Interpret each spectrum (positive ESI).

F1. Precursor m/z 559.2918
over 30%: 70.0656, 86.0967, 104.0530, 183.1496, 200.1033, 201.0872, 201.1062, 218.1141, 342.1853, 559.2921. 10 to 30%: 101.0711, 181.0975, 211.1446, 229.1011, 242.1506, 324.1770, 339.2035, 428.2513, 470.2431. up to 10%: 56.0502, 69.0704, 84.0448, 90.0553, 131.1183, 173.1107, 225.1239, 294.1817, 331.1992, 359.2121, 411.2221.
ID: [M+H]+ of C24H42N6O7S; a weak lead is CCC(C)C(NC(=O)C1CCCN1C(=O)C(N)CCSC)C(=O)NC(CCC(N)=O)C(=O)NC(C)C(=O)O or something close to it. Likely class: Polypeptides. Retention time: 2.5 min.
Candidates for C24H42N6O7S [M+H]+, with the chance of each: CCC(C)C(NC(=O)C1CCCN1C(=O)C(N)CCSC)C(=O)NC(CCC(N)=O)C(=O)NC(C)C(=O)O: 28% | something else: 72%

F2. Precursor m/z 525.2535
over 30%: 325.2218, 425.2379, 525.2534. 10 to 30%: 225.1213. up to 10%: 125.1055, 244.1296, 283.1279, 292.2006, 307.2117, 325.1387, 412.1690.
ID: [M+Na]+ of C22H38N4O9; a weak lead is CC(C)CC(N)C(=O)NC(CCC(=O)O)C(=O)NC(CCC(=O)O)C(=O)NC(CC(C)C)C(=O)O or something close to it. Likely class: Polypeptides. This ion alone may not settle the call. Retention time: 2.6 min.

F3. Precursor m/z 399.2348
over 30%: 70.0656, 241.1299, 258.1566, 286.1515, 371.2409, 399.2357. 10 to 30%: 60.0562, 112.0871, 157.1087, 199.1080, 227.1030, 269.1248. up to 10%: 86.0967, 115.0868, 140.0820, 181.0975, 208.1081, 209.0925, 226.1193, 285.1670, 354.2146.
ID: Ion formula probably C17H31N6O5+. Retention time: 2.6 min.

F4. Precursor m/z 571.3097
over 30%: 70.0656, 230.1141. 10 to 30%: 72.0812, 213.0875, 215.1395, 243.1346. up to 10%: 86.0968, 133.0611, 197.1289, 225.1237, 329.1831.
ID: Small ions: 72.0812 C4H10N+, 70.0656 C4H8N+. Commonly read as 70.0656 (proline immonium), though other structures fit. Retention time: 2.1 min.

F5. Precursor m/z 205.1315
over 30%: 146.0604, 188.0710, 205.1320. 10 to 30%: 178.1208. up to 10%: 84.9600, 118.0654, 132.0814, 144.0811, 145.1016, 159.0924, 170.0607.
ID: Precursor loses HCN to 178.1208. Small ions: 159.0924 C10H11N2+. Retention time: 3.3 min.

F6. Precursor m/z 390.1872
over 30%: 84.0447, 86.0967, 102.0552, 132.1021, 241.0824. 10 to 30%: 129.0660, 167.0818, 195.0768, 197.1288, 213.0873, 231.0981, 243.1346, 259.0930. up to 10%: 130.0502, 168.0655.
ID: [M+H]+ of C16H27N3O8; a weak lead is Glu-Glu-Leu, CC(C)CC(NC(=O)C(CCC(=O)O)NC(=O)C(N)CCC(=O)O)C(=O)O or something close to it. Likely class: Polypeptides. Retention time: 2.6 min.
Candidates for C16H27N3O8 [M+H]+, with the chance of each: Glu-Glu-Leu, CC(C)CC(NC(=O)C(CCC(=O)O)NC(=O)C(N)CCC(=O)O)C(=O)O: 34% | Glu-Glu-Ile, CCC(C)C(NC(=O)C(CCC(=O)O)NC(=O)C(N)CCC(=O)O)C(=O)O: 10% | something else: 56%

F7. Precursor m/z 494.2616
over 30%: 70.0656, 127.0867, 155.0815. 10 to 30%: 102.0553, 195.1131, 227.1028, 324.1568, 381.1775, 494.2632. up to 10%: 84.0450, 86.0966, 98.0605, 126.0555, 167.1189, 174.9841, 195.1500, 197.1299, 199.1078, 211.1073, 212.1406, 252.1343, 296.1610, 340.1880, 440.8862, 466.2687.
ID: Ion formula probably C23H36N5O7+. This ion alone may not settle the call. Retention time: 2.1 min.

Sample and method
Organism listed for the study: Bacteria
MS platform: Q Exactive
Study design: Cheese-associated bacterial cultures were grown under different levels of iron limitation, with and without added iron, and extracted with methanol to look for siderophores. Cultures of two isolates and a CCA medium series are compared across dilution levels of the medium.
Strain: JB232
Project: Cheese culture extracts 20190516
